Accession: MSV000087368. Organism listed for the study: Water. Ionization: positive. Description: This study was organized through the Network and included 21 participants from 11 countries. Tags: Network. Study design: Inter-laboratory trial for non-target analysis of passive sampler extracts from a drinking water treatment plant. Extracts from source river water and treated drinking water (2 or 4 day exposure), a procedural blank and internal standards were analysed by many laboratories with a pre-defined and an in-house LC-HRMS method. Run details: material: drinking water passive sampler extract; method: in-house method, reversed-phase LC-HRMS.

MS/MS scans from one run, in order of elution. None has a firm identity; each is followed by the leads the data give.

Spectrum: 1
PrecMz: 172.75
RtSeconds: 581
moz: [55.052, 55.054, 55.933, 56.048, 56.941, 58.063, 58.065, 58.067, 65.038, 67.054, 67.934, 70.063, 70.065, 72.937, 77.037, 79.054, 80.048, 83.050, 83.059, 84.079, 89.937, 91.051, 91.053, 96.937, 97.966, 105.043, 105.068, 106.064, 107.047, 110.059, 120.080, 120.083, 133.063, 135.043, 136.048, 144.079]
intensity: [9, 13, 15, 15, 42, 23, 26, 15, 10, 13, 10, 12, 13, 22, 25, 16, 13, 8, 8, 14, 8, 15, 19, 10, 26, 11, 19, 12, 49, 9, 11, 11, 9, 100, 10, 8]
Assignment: Unassigned.

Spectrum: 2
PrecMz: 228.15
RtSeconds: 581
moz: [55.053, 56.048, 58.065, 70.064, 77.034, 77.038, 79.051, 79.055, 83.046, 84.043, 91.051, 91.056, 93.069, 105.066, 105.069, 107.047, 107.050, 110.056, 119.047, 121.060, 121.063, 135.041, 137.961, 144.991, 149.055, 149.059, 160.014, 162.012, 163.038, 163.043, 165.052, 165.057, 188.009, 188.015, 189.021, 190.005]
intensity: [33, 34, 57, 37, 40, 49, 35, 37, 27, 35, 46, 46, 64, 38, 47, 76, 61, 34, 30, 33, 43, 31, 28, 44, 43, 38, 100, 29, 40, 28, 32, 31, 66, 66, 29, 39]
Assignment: By mass alone: 77.038 C6H5+, 58.065 C3H8N+.

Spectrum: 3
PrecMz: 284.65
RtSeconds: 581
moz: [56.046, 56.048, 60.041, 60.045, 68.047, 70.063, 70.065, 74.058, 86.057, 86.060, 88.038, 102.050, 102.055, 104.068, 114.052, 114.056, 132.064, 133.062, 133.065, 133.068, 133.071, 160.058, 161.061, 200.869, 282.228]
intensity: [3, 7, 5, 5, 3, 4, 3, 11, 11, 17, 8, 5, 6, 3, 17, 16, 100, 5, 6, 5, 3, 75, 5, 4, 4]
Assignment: No annotation.

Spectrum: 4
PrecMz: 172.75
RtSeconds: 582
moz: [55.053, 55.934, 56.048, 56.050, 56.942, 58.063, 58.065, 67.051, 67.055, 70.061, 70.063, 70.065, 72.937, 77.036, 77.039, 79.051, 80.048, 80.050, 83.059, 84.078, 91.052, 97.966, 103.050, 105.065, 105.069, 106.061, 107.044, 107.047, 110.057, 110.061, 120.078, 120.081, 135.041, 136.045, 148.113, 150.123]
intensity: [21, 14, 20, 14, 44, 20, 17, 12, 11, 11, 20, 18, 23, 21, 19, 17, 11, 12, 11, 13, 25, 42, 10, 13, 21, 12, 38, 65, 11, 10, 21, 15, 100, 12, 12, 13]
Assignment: Unassigned.

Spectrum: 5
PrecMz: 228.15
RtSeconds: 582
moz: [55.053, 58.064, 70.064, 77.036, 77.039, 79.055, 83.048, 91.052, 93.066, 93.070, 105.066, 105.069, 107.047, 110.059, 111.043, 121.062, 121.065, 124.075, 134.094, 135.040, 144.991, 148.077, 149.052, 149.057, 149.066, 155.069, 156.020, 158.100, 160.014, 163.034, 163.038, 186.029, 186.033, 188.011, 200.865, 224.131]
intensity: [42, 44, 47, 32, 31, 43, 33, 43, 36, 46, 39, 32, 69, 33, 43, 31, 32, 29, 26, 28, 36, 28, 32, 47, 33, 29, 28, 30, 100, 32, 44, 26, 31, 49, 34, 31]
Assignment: By mass alone: 93.070 C7H9+.

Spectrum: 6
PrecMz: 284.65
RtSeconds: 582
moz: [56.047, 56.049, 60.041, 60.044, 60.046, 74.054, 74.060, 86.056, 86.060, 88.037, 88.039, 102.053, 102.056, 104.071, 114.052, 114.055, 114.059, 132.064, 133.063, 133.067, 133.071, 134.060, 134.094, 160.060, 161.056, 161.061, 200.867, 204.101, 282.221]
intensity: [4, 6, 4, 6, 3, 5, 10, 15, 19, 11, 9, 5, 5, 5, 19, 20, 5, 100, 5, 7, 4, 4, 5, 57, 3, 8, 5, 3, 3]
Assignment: By mass alone: 74.060 C3H8NO+, 56.049 C3H6N+.

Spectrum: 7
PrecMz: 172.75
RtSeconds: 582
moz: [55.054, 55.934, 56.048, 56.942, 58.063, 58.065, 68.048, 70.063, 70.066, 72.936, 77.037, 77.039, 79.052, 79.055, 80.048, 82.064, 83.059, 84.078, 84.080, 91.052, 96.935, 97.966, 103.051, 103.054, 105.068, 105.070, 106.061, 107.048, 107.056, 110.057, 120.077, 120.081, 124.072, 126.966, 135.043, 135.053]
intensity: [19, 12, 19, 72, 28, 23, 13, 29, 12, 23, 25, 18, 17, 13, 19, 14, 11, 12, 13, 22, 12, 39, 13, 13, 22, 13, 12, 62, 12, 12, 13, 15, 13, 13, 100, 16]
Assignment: Not annotated.

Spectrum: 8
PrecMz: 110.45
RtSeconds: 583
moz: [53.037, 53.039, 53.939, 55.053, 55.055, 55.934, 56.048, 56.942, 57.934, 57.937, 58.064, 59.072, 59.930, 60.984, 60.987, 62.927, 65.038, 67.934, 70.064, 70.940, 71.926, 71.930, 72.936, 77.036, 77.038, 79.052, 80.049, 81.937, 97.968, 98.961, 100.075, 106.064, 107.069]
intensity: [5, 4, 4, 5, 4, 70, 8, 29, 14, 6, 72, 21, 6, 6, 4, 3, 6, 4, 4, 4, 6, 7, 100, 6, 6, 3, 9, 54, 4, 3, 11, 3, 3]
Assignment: Unassigned.
